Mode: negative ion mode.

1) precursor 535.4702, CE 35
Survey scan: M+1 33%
71.064/0.21, 89.024/1.00 (C3H5O3-), 98.899/0.25, 110.861/0.22, 137.890/0.22, 253.216/1.00 (C16H29O2-), 281.248/0.49 (C18H33O2-), 388.816/0.23, 411.386/0.24 (C26H51O3- (C8H12O lost)), 491.017/0.27, 535.471/0.69 (C34H63O4- precursor)
ID: Best ion formula, uncertain: C34H63O4-. RT = 416 s.
Possible structures for C34H64O4 [M-H]- (probability): 0.10 3-[(Z)-hexadec-9-enoyl]oxyoctadecanoic acid, CCCCCCC=CCCCCCCCC(=O)OC(CCCCCCCCCCCCCCC)CC(=O)O; 0.04 3-[(Z)-octadec-9-enoyl]oxyhexadecanoic acid, CCCCCCCCC=CCCCCCCCC(=O)OC(CCCCCCCCCCCCC)CC(=O)O; 0.04 4-[(Z)-hexadec-9-enoyl]oxyoctadecanoic acid, CCCCCCC=CCCCCCCCC(=O)OC(CCCCCCCCCCCCCC)CCC(=O)O; 0.04 4-[(Z)-octadec-9-enoyl]oxyhexadecanoic acid, CCCCCCCCC=CCCCCCCCC(=O)OC(CCCCCCCCCCCC)CCC(=O)O; 0.78 something else

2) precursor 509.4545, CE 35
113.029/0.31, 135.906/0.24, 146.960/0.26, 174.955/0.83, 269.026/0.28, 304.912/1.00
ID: Composition C32H61O4-; not identified further. A better scan would help confirm this. Some main peaks are unassigned, so the spectrum may be mixed. The spectrum may be mixed. RT = 416 s

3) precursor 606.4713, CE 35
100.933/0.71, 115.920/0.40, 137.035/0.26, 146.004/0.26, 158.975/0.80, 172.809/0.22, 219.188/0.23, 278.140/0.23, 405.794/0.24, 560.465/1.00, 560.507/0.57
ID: Composition C36H64NO6-; not identified further. A better scan would help confirm this. Some main peaks are unassigned, so the spectrum may be mixed. The spectrum may be mixed. RT = 417 s

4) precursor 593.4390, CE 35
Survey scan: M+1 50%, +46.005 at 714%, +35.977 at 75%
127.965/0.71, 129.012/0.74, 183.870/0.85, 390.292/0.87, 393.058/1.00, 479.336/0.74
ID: Best ion formula, uncertain: C35H61O7-. This ion alone may not settle the call. Some main peaks are unassigned, so the spectrum may be mixed. RT = 419 s

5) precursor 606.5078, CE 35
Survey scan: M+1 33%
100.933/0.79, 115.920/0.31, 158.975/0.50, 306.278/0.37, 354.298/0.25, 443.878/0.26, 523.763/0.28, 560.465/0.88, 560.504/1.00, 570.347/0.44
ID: Composition C37H68NO5-; not identified further. RT = 419 s

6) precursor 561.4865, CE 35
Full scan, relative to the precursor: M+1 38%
95.863/0.12, 112.985/0.34, 203.196/0.14, 279.231/1.00 (C18H31O2-), 281.246/0.24 (C18H33O2-), 299.257/0.26 (C18H35O3-), 309.305/0.13, 329.880/0.14, 397.141/0.15, 408.128/0.13, 561.486/0.65 (C36H65O4- precursor)
ID: Composition C36H65O4-; not identified further. Likely class: Fatty Acyls. A better scan would help confirm this. RT = 419 s

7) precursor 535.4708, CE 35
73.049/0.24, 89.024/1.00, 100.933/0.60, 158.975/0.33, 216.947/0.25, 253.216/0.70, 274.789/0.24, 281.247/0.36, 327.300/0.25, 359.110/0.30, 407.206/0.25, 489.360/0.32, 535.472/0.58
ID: Best ion formula, uncertain: C34H63O4-. A better scan would help confirm this. The spectrum may be mixed. RT = 419 s

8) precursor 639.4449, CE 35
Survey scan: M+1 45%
191.833/0.48, 217.158/0.64 (C15H21O-), 225.148/0.82 (C13H21O3-), 235.169/0.76 (C15H23O2-), 279.159/1.00 (C16H23O4-), 316.859/0.55, 365.136/0.61, 456.755/0.52, 592.728/0.53, 601.850/0.52
ID: Best ion formula, uncertain: C36H63O9-. This ion alone may not settle the call. RT = 420 s

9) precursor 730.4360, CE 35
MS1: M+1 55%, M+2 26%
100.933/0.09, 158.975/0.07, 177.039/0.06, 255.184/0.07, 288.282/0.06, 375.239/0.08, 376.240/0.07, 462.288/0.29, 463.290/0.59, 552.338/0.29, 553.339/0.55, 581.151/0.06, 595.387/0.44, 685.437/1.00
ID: Candidate ion formulas, none certain: C37H64NO13- (77% of fragment height). RT = 424 s

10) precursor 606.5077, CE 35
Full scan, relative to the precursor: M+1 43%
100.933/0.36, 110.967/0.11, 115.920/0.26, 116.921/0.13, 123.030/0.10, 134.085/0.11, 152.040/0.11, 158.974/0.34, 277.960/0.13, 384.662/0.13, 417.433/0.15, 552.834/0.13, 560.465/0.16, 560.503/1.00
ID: Composition C37H68NO5-; not identified further. Some main peaks are unassigned, so the spectrum may be mixed. RT = 425 s

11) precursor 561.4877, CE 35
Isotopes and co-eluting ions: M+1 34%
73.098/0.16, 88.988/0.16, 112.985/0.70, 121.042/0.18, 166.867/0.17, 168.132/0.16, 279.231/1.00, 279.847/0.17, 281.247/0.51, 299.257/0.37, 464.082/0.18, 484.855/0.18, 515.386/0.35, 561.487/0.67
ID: Composition C36H65O4-; not identified further. RT = 426 s

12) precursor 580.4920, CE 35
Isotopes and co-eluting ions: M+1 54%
74.080/0.13, 110.895/0.13, 173.124/0.15, 205.946/0.14, 280.264/0.17 (C18H34NO-), 349.753/0.14, 383.141/0.24, 397.109/0.13, 469.385/0.14 (C28H53O5- (C7H13N lost)), 534.487/1.00 (C34H64NO3- (CH2O2 lost))
ID: Best ion formula, uncertain: C35H66NO5-. RT = 426 s

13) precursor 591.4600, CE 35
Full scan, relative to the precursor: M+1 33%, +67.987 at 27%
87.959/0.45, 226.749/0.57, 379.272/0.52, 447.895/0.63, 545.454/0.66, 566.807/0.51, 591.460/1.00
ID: Composition C36H63O6-; not identified further. A better scan would help confirm this. Some main peaks are unassigned, so the spectrum may be mixed. RT = 427 s

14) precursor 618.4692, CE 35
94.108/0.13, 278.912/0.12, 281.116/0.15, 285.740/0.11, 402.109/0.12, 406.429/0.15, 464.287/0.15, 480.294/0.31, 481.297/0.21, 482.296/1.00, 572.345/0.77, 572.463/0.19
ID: Composition C37H64NO6-; not identified further. A better scan would help confirm this. Some main peaks are unassigned, so the spectrum may be mixed. The spectrum may be mixed. RT = 427 s

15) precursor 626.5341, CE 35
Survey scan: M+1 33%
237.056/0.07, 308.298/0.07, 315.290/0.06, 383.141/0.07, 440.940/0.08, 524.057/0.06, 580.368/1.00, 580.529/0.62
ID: Best ion formula, uncertain: C37H72NO6-. Some main peaks are unassigned, so the spectrum may be mixed. RT = 428 s

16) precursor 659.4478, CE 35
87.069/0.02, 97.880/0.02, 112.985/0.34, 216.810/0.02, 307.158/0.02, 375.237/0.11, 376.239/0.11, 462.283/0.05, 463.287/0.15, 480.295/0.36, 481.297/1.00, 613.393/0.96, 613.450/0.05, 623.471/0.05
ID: Composition C37H64NaO8-; not identified further. This ion alone may not settle the call. Some main peaks are unassigned, so the spectrum may be mixed. The spectrum may be mixed. RT = 429 s

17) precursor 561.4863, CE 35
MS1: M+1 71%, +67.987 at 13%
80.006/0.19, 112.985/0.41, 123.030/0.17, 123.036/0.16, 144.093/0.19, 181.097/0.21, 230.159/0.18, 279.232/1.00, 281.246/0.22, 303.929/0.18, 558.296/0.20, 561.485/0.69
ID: Best ion formula, uncertain: C36H65O4-. RT = 429 s

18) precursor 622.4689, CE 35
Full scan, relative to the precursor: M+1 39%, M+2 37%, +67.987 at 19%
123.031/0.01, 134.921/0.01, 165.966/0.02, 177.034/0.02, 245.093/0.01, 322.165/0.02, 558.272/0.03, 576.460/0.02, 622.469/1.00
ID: Best ion formula, uncertain: C36H64NO7-. RT = 430 s

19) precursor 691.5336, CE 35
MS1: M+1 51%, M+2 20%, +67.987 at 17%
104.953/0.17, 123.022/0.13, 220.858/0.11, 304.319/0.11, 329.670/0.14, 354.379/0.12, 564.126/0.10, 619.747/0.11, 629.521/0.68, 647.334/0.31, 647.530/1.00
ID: Likely inorganic or metal-containing ion. RT = 430 s

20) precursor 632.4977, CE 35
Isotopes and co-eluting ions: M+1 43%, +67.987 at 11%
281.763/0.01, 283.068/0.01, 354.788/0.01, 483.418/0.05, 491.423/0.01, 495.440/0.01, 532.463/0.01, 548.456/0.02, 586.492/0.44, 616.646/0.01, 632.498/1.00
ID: Precursor loses CH2O2 to 586.492. Candidate ion formulas, none certain: C35H71NO6P- (81% of fragment height). Assuming C35H71NO6P-: peaks explained: 586.492 C34H69NO4P-, 483.418 C33H55O2-. RT = 431 s

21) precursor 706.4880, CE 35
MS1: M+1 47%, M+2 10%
100.934/0.26, 101.933/0.10, 106.888/0.09, 127.146/0.08, 134.047/1.00 (C5H4N5-), 140.909/0.08, 158.975/0.28, 190.198/0.09, 628.284/0.08, 660.488/0.54 (C40H62N5O3- (CH2O2 lost)), 706.487/0.17 (C41H64N5O5- precursor)
ID: Best ion formula, uncertain: C41H64N5O5-. RT = 431 s

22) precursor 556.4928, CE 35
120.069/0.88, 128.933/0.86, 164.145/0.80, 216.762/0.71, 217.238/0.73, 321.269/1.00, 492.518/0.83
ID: Best ion formula, uncertain: C33H66NO5-. A better scan would help confirm this. Some main peaks are unassigned, so the spectrum may be mixed. RT = 431 s

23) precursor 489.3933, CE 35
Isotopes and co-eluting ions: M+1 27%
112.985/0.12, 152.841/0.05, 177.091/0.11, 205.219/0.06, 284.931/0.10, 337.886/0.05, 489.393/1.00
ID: Composition C31H53O4-; not identified further. A better scan would help confirm this. RT = 432 s

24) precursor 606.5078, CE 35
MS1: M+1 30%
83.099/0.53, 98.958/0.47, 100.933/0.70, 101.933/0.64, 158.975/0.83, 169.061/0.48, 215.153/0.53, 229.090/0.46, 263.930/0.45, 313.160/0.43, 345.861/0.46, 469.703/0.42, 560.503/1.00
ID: Best ion formula, uncertain: C37H68NO5-. Some main peaks are unassigned, so the spectrum may be mixed. RT = 432 s

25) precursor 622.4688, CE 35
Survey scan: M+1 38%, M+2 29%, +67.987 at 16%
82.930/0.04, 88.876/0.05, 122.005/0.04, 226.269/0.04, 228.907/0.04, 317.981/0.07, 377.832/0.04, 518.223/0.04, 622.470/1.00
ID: Best ion formula, uncertain: C36H64NO7-. A better scan would help confirm this. RT = 433 s

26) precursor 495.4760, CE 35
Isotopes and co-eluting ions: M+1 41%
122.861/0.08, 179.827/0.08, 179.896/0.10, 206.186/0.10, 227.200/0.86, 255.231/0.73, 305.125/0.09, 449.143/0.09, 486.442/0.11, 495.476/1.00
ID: Candidate ion formulas, none certain: C32H63O3- (46% of fragment height). If right, neutral C32H64O3, [M-H]-. Assuming C32H63O3-: peaks explained: 255.231 C16H31O2-, 227.200 C14H27O2-. RT = 433 s

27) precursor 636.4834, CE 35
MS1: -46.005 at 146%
89.024/0.56 (C3H5O3-), 100.888/0.22, 111.114/0.26, 112.973/0.30, 112.985/1.00 (C2H2NaO4-), 148.065/0.26, 156.043/0.25, 201.109/0.26 (C8H18NaO4-), 379.738/0.27, 433.166/0.24
ID: Best ion formula, uncertain: C35H67NNaO7-. This ion alone may not settle the call. RT = 433 s

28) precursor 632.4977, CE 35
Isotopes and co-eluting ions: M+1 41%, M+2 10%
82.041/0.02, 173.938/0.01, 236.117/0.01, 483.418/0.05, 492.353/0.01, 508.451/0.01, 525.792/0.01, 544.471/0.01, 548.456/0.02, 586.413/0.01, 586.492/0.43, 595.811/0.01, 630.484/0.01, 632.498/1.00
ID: Precursor loses CH2O2 to 586.492. Candidate ion formulas, none certain: C35H71NO6P- (75% of fragment height); C37H66N3O5- (75% of fragment height). RT = 434 s

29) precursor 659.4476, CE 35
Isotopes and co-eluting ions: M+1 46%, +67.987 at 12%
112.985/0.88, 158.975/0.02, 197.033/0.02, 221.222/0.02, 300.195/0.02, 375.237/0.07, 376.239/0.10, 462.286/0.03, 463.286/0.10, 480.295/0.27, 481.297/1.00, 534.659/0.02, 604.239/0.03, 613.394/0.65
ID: Composition C37H64NaO8-; not identified further. This ion alone may not settle the call. Some main peaks are unassigned, so the spectrum may be mixed. RT = 435 s

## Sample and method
Sample origin: Homo sapiens
Mass spectrometer: Obitrap ID-X Tribrid
Method: HILIC, negative ESI, metabolomics
Clinical group: deceased body donor
Material: tibial bone
Time: 834 days post-mortem
Decomposition stage: Skeletonised
Title: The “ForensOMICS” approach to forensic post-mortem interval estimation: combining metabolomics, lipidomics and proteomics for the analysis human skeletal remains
